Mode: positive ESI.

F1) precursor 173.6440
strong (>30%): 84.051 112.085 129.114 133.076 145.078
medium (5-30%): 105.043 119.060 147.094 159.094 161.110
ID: Formula: undetermined. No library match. Elutes at 1.4 min.

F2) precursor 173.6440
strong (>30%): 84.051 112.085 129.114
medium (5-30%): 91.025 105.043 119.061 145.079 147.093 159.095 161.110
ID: Formula: undetermined. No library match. Elutes at 1.5 min.

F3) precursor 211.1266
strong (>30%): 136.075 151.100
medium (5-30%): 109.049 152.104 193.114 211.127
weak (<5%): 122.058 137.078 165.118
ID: Mass differences fit H2O to 193.114. By mass alone: 109.049 C3H9O4+. Formula: undetermined. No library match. Elutes at 1.5 min.

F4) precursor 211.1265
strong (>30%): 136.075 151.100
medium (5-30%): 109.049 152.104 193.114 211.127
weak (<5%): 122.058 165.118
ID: Mass differences fit H2O to 193.114. By mass alone: 109.049 C3H9O4+. Formula: undetermined. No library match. Elutes at 1.6 min.

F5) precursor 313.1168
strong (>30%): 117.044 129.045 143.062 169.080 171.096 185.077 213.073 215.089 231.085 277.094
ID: Mass differences fit 2 H2O to 277.094. By mass alone: 129.045 C8H5N2+. Formula: undetermined. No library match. Elutes at 1.6 min.

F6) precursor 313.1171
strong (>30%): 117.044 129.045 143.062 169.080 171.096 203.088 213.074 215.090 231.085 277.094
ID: By mass alone: 129.045 C8H5N2+. Formula: undetermined. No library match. Elutes at 1.6 min.

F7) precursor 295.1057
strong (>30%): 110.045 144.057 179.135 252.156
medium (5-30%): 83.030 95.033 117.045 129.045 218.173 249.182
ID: By mass alone: 129.045 C8H5N2+, 117.045 C7H5N2+. Formula: undetermined. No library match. Elutes at 1.6 min.

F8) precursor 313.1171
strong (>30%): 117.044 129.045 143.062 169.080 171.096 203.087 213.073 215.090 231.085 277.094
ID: By mass alone: 129.045 C8H5N2+, 117.044 C7H5N2+. Formula: undetermined. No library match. Elutes at 1.7 min.

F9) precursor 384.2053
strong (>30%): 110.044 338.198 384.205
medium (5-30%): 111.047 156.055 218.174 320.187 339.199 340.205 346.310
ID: Mass differences fit CH2O2 to 338.198. By mass alone: 156.055 C9H6N3+. Tentative formulas, best first: C18H31N3O4P+ (52% of fragment height). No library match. Elutes at 1.7 min.

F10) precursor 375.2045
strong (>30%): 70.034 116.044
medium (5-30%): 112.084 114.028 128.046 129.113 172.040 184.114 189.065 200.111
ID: By mass alone: 129.113 C5H13N4+. Formula: undetermined. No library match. Elutes at 1.9 min.

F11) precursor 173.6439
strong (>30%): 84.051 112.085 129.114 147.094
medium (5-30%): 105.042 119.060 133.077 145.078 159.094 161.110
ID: Formula: undetermined. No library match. Elutes at 2.0 min.

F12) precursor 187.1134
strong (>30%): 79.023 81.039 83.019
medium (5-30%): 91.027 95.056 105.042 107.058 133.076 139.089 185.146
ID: Formula: undetermined. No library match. Elutes at 2.0 min.

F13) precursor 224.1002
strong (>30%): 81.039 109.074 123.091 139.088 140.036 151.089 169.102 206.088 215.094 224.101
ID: By mass alone: 123.091 C7H11N2+. Formula: undetermined. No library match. Elutes at 2.1 min.

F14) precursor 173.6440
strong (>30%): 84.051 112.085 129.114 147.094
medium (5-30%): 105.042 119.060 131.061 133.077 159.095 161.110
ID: Formula: undetermined. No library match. Elutes at 2.1 min.

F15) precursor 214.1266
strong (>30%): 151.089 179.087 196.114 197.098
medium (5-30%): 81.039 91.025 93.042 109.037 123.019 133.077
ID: Mass differences fit NH3 to 197.098. Formula: undetermined. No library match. Elutes at 2.1 min.

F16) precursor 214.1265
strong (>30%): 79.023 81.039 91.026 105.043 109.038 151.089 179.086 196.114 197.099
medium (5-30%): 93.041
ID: Mass differences fit NH3 to 197.099, H2O to 196.114. Formula: undetermined. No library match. Elutes at 2.1 min.

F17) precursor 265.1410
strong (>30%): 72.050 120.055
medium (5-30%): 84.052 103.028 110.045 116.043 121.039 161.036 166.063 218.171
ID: By mass alone: 120.055 C6H6N3+. Formula: undetermined. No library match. Elutes at 2.1 min.

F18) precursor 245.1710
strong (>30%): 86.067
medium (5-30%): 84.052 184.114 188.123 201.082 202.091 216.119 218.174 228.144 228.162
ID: Mass differences fit NH3 to 228.144. Formula: undetermined. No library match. Elutes at 2.3 min.

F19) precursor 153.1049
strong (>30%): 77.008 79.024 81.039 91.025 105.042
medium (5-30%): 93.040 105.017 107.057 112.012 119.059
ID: Formula: undetermined. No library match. Elutes at 2.3 min.

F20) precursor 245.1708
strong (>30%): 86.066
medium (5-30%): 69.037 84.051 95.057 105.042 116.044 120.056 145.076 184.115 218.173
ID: Formula: undetermined. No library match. Elutes at 2.4 min.

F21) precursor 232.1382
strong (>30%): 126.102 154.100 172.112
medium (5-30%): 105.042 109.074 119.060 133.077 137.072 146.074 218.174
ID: Formula: undetermined. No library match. Elutes at 2.4 min.

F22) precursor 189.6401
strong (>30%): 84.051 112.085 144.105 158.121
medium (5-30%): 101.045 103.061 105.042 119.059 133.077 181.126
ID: Formula: undetermined. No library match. Elutes at 2.4 min.

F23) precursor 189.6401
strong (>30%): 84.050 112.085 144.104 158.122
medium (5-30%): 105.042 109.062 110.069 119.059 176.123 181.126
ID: Formula: undetermined. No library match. Elutes at 2.4 min.

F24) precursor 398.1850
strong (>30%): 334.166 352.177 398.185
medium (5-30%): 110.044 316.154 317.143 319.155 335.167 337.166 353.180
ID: Mass differences fit CH2O2 to 352.177. Formula: undetermined. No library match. Elutes at 2.4 min.

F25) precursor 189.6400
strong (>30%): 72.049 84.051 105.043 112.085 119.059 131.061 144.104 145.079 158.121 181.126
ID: Formula: undetermined. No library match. Elutes at 2.5 min.

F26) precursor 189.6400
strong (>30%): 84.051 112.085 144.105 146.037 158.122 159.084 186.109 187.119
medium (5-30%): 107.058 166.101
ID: Formula: undetermined. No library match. Elutes at 2.5 min.

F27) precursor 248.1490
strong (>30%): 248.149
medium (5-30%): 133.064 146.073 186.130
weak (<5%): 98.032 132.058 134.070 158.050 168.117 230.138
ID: Mass differences fit H2O to 230.138. Formula: undetermined. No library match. Elutes at 2.6 min.

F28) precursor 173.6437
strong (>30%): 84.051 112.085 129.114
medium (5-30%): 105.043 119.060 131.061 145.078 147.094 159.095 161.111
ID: Formula: undetermined. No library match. Elutes at 2.6 min.

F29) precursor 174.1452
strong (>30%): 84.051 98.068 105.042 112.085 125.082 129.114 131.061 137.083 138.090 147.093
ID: Formula: undetermined. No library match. Elutes at 2.7 min.

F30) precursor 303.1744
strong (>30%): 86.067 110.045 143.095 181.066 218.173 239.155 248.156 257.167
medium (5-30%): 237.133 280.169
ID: Mass differences fit CH2O2 to 257.167. Formula: undetermined. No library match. Elutes at 2.7 min.

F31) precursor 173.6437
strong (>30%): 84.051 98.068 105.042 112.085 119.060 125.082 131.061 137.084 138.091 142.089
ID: Formula: undetermined. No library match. Elutes at 2.8 min.

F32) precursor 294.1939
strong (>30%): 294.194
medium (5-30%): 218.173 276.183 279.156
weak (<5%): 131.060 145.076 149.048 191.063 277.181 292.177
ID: Mass differences fit H2O to 276.183. By mass alone: 145.076 C9H9N2+, 131.060 C8H7N2+. Formula: undetermined. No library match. Elutes at 2.8 min.

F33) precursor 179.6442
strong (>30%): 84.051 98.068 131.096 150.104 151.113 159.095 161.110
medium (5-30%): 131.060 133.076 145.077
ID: Formula: undetermined. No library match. Elutes at 2.9 min.

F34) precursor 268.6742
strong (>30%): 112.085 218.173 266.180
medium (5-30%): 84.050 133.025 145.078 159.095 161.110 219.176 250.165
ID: Formula: undetermined. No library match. Elutes at 2.9 min.

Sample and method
Sample origin: Cortinarius albogfragrans
Instrument: impact HD
Sample: material: mushroom fruiting body tissue; setting: wild collected, mushroom festival, rural; extract: methanol
Project: Mount Pisgah Mushrooms 2019 Samples
